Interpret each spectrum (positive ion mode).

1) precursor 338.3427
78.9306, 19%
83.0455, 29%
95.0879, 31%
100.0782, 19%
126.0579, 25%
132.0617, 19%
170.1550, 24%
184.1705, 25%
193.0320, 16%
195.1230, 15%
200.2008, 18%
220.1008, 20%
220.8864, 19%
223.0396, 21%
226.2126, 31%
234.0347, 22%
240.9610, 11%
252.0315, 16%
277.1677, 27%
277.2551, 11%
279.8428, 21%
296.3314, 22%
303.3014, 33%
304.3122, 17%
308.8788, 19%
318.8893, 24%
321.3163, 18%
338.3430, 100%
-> Ion formula probably C22H44NO+. Much of the strong signal is not assigned to this ion. Elutes at 504 s.

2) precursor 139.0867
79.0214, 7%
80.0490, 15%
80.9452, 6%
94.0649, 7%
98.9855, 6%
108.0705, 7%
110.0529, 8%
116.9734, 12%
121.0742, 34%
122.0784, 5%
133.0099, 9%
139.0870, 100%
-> Likely formula C7H10N2O ([M+H]+, ion C7H11N2O+). Elutes at 370 s.

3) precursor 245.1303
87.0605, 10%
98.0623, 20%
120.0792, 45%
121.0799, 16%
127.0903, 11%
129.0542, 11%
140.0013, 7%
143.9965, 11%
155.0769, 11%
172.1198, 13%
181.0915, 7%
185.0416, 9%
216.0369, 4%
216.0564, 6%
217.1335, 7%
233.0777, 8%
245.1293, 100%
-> Ion formula probably C14H17N2O2+. A better scan would help confirm this. Elutes at 326 s.

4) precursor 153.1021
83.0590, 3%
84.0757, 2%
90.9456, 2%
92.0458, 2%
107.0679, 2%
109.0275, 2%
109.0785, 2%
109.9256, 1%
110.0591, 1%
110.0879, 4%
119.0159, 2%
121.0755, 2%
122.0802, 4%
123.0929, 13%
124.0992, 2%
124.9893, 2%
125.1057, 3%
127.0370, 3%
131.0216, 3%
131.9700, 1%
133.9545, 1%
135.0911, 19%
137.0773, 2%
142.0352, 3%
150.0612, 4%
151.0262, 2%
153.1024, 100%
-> Likely formula C8H12N2O ([M+H]+, ion C8H13N2O+). Elutes at 135 s.

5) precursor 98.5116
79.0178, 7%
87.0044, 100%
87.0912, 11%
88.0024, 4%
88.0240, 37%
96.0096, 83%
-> No formula scored well. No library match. Elutes at 177 s.

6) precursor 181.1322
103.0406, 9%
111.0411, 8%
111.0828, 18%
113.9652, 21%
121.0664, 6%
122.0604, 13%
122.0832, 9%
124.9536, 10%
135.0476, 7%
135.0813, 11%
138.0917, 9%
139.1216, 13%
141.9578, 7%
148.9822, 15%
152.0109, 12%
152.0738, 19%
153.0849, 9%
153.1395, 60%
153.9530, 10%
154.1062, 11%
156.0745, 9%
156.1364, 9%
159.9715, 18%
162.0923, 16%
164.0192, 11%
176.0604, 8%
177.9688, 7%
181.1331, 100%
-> Ion formula probably C10H17N2O+. A better scan would help confirm this. Elutes at 90 s.

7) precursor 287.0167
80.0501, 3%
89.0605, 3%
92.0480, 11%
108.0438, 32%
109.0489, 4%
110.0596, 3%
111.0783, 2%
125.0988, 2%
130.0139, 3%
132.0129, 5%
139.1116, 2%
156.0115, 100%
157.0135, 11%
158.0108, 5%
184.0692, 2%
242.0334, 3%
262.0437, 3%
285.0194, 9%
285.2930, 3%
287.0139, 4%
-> Tentative formulas, best first: C10H11N2O4S2+ 0.11. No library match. Elutes at 145 s.

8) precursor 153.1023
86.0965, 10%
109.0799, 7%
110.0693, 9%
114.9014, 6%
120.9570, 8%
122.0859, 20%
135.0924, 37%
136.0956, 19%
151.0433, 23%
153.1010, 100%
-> Likely formula C8H12N2O ([M+H]+, ion C8H13N2O+). Elutes at 280 s.

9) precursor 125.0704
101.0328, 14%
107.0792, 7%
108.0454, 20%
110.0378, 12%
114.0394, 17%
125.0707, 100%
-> Ion formula probably C6H9N2O+. Elutes at 198 s.

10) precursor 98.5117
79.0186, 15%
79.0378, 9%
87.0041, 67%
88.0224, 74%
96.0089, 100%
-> No formula scored well. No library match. Elutes at 210 s.

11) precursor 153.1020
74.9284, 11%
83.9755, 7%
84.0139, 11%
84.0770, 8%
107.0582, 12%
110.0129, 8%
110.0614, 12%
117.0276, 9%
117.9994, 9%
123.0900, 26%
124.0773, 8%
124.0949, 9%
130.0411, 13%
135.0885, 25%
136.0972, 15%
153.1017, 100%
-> Ion formula probably C8H13N2O+. Elutes at 236 s.

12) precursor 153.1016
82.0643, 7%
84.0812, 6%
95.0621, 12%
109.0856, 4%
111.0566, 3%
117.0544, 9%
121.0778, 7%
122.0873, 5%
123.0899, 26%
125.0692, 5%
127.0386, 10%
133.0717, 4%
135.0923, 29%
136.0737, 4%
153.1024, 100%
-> Composition C8H13N2O+; not identified further. A better scan would help confirm this. Elutes at 199 s.

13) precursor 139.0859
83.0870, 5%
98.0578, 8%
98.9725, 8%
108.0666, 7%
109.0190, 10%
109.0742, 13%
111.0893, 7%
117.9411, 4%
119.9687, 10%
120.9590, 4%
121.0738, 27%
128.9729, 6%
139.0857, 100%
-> Ion formula probably C7H11N2O+. A better scan would help confirm this. Elutes at 330 s.

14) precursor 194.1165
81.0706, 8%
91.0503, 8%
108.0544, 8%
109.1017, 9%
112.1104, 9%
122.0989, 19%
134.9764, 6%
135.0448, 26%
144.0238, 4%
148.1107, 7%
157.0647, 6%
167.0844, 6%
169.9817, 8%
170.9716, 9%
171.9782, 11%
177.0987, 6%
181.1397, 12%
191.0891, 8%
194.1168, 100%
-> Losses from the precursor: CH2O2 to 148.1107. Fragments with one fitting formula: 109.1017 C8H13+, 81.0706 C6H9+. No formula scored well. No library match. Elutes at 126 s.

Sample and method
Acquired on: maXis
Study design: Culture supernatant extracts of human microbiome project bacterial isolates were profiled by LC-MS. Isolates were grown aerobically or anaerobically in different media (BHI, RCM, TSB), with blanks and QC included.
Run type: blank
Method: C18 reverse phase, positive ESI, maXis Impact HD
Data set: HMP cultures full set
